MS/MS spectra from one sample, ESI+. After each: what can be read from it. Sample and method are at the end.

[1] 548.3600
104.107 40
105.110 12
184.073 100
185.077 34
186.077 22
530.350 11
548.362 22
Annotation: Tentatively the lipid LPC 20:3 (C28H52NO7P, [M+H]+). What was isolated is the M+2 isotope of that ion. Estimated probability 0.62. RT = 7.2 min

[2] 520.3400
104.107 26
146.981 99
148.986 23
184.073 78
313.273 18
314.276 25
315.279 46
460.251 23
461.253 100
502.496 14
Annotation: The ion is C26H51NO7P+. RT = 7.2 min

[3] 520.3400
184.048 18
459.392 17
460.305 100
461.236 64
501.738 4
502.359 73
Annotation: Tentative composition C26H51NO7P+. A better scan would help confirm this. Much of the strong signal is not assigned to this ion. RT = 7.2 min

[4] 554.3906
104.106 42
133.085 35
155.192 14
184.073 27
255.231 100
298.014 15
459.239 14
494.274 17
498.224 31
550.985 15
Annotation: Tentative composition C26H57N3O7P+. A better scan would help confirm this. Estimated probability 0.70. RT = 7.3 min.
Assigned peaks: m/z 104.106 C5H14NO+ | m/z 184.073 C5H15NO4P+ | m/z 255.231 C16H31O2+

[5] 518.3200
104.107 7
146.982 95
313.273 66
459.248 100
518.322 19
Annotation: Tentatively the lipid LPC 16:0 (C24H50NO7P, [M+Na]+). Estimated probability 0.64. RT = 7.3 min.
Assigned peaks: m/z 104.107 C5H14NO+ | m/z 146.982 C2H5NaO4P+ | m/z 313.273 C19H37O3+ | m/z 459.248 C21H41NaO7P+ (loss of C3H9N) | m/z 518.322 C24H50NNaO7P+ precursor

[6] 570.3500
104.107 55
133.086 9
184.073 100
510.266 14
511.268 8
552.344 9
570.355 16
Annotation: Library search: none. No formula scored well. By mass alone: 133.086 C6H13O3+, 104.107 C5H14NO+. RT = 7.3 min

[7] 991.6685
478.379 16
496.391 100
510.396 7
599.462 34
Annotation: The ion is C48H101N2O14P2+. A better scan would help confirm this. Estimated probability 0.96. RT = 7.5 min.
Assigned peaks: m/z 496.391 C29H55NO3P+

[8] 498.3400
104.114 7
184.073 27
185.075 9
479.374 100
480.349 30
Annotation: Tentative composition C27H48NO7+. A better scan would help confirm this. Much of the strong signal is not assigned to this ion. RT = 7.5 min

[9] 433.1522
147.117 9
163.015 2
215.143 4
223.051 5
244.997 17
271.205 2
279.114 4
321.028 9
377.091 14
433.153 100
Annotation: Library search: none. Ranked ion formulas (unconfirmed): C24H27NaO4P+ (score 0.29, explains 100%). Losses from the precursor: C4H8 to 377.091. By mass alone: 147.117 C11H15+. RT = 7.6 min

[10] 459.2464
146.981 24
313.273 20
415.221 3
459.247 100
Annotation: [M+Na]+ of C21H41O7P; a weak lead is C=COP(=O)(O)OCC(O)COC(=O)CCCCCCCCCCCCCCC or something close to it. Estimated probability 0.51. RT = 7.6 min.
Chance of each structure for C21H41O7P [M+Na]+: C=COP(=O)(O)OCC(O)COC(=O)CCCCCCCCCCCCCCC, p=0.25 | CCCCCCCCCCCCCCCC(=O)OCC(O)COP1(=O)OCCO1 (in silico), p=0.10 | other, p=0.65
Assigned peaks: m/z 146.981 C2H5NaO4P+ | m/z 313.273 C19H37O3+ | m/z 415.221 C19H37NaO6P+ (loss of C2H4O) | m/z 459.247 C21H41NaO7P+ precursor

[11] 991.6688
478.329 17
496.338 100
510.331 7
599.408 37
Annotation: The ion is C48H101N2O14P2+. A better scan would help confirm this. Estimated probability 0.97. RT = 7.6 min.
Assigned peaks: m/z 496.338 C24H51NO7P+ | m/z 599.408 C28H59N2O11+

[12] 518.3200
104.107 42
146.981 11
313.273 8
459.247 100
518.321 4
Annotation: Probably LPC 16:0, C24H50NO7P, as [M+Na]+. Estimated probability 0.73. RT = 7.6 min.
Assigned peaks: m/z 104.107 C5H14NO+ | m/z 146.981 C2H5NaO4P+ | m/z 313.273 C19H37O3+ | m/z 459.247 C21H41NaO7P+ (loss of C3H9N) | m/z 518.321 C24H50NNaO7P+ precursor

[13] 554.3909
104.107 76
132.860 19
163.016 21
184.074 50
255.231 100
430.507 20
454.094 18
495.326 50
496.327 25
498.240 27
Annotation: Tentative composition C26H57N3O7P+. A better scan would help confirm this. Estimated probability 0.71. RT = 7.6 min.
Assigned peaks: m/z 104.107 C5H14NO+ | m/z 163.016 C5H8O4P+ | m/z 184.074 C5H15NO4P+ | m/z 255.231 C16H31O2+

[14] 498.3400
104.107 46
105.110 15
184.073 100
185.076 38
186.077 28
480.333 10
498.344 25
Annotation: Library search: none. No formula scored well. By mass alone: 104.107 C5H14NO+. RT = 7.6 min

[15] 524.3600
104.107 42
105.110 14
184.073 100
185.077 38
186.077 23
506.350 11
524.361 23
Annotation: The ion is C26H53NO7P+. Likely class: Glycerophospholipids. What was isolated is the M+2 isotope of that ion. Estimated probability 0.96. RT = 7.7 min

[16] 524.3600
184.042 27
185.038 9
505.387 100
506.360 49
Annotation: The ion is C26H53NO7P+. What was isolated is the M+2 isotope of that ion. RT = 7.7 min

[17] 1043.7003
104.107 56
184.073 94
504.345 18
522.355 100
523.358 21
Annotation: The ion is C52H105N2O14P2+. Estimated probability 0.99. RT = 7.7 min.
Assigned peaks: m/z 104.107 C5H14NO+ | m/z 184.073 C5H15NO4P+

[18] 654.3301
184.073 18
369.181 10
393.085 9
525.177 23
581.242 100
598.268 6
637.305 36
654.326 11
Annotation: Tentative composition C33H54NO8P2+. Estimated probability 0.58. RT = 7.8 min.
Chance of each structure for C33H50O8P2 [M+NH4]+: CC(C)(C)c1ccc(OP2(=O)OCC3(CO2)COP(=O)(Oc2ccc(C(C)(C)C)cc2C(C)(C)C)OC3)c(C(C)(C)C)c1, p=0.33 | other, p=0.67
Assigned peaks: m/z 184.073 C5H15NO4P+ | m/z 369.181 C19H30O5P+ | m/z 393.085 C15H23O8P2+ | m/z 525.177 C25H35O8P2+ | m/z 581.242 C29H43O8P2+ (loss of C4H11N) | m/z 598.268 C29H46NO8P2+ (loss of C4H8) | m/z 637.305 C33H51O8P2+ (loss of NH3) | m/z 654.326 C33H54NO8P2+ precursor

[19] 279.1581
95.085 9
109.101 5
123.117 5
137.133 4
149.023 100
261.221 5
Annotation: [M+H]+ of C16H22O4; a weak lead is Dibutyl phthalate, CCCCOC(=O)c1ccccc1C(=O)OCCCC or something close to it. Estimated probability 0.51. RT = 7.8 min.
Chance of each structure for C16H22O4 [M+H]+: Dibutyl phthalate, CCCCOC(=O)c1ccccc1C(=O)OCCCC, p=0.51 | Diisobutyl phthalate, CC(C)COC(=O)c1ccccc1C(=O)OCC(C)C, p=0.07 | MEHP, CCCCC(CC)COC(=O)c1ccccc1C(=O)O, p=0.05 | other, p=0.37
Assigned peaks: m/z 95.085 C7H11+ | m/z 109.101 C8H13+ | m/z 123.117 C9H15+ | m/z 137.133 C10H17+ | m/z 149.023 C8H5O3+

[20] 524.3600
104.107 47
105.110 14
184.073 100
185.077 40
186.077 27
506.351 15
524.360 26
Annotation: The ion is C26H53NO7P+. Likely class: Glycerophospholipids. What was isolated is the M+2 isotope of that ion. Estimated probability 0.98. RT = 7.8 min

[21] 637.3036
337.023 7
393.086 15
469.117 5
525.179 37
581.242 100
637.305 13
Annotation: Tentative composition C33H51O8P2+. Another ion of the same compound would help confirm this. Estimated probability 0.79. RT = 7.9 min.
Assigned peaks: m/z 337.023 C11H15O8P2+ | m/z 393.086 C15H23O8P2+ | m/z 469.117 C21H27O8P2+ | m/z 525.179 C25H35O8P2+ | m/z 581.242 C29H43O8P2+ (loss of C4H8) | m/z 637.305 C33H51O8P2+ precursor

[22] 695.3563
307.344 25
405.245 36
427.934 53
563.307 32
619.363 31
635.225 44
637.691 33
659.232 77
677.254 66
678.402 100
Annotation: Tentative composition C35H57N2O8P2+. Another ion of the same compound would help confirm this. Much of the strong signal is not assigned to this ion. RT = 7.9 min

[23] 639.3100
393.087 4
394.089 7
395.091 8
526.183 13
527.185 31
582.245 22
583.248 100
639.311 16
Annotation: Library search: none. Ranked ion formulas (unconfirmed): C31H47N2O12+ (score 0.16, explains 70%). Losses from the precursor: C4H8 to 583.248. RT = 8.0 min

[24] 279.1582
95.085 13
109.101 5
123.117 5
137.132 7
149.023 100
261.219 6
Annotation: [M+H]+ of C16H22O4; a weak lead is Dibutyl phthalate, CCCCOC(=O)c1ccccc1C(=O)OCCCC or something close to it. Likely class: Benzene and substituted derivatives. Estimated probability 0.51. RT = 8.0 min.
Chance of each structure for C16H22O4 [M+H]+: Dibutyl phthalate, CCCCOC(=O)c1ccccc1C(=O)OCCCC, p=0.51 | Diisobutyl phthalate, CC(C)COC(=O)c1ccccc1C(=O)OCC(C)C, p=0.07 | MEHP, CCCCC(CC)COC(=O)c1ccccc1C(=O)O, p=0.05 | other, p=0.37
Assigned peaks: m/z 95.085 C7H11+ | m/z 109.101 C8H13+ | m/z 123.117 C9H15+ | m/z 137.132 C10H17+ | m/z 149.023 C8H5O3+

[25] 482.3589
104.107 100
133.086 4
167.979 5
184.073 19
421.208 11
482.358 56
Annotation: Tentatively the lipid LPC O-16:0 (C24H52NO6P, [M+H]+). Estimated probability 0.66. RT = 8.3 min.
Assigned peaks: m/z 104.107 C5H14NO+ | m/z 184.073 C5H15NO4P+ | m/z 482.358 C24H53NO6P+ precursor

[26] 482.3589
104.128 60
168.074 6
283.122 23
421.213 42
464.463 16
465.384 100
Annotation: The ion is C24H53NO6P+. A better scan would help confirm this. Much of the strong signal is not assigned to this ion. RT = 8.3 min

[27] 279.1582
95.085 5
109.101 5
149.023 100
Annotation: [M+H]+ of C16H22O4; a weak lead is Dibutyl phthalate, CCCCOC(=O)c1ccccc1C(=O)OCCCC or something close to it. Likely class: Benzene and substituted derivatives. Estimated probability 0.52. RT = 8.5 min.
Chance of each structure for C16H22O4 [M+H]+: Dibutyl phthalate, CCCCOC(=O)c1ccccc1C(=O)OCCCC, p=0.52 | Diisobutyl phthalate, CC(C)COC(=O)c1ccccc1C(=O)OCC(C)C, p=0.07 | MEHP, CCCCC(CC)COC(=O)c1ccccc1C(=O)O, p=0.05 | other, p=0.36
Assigned peaks: m/z 95.085 C7H11+ | m/z 109.101 C8H13+ | m/z 149.023 C8H5O3+

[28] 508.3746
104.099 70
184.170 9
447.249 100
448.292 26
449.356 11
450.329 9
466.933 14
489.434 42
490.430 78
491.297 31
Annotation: Tentative composition C26H55NO6P+. A better scan would help confirm this. Much of the strong signal is not assigned to this ion. RT = 8.5 min

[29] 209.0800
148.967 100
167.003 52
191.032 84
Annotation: Tentative composition C11H13O4+. Much of the strong signal is not assigned to this ion. RT = 8.6 min

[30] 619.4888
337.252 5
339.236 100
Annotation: Tentative composition C36H68NaO6+. A better scan would help confirm this. Much of the strong signal is not assigned to this ion. RT = 8.6 min

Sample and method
Organism: Homo sapiens
MS platform: LTQ Velos ETD
This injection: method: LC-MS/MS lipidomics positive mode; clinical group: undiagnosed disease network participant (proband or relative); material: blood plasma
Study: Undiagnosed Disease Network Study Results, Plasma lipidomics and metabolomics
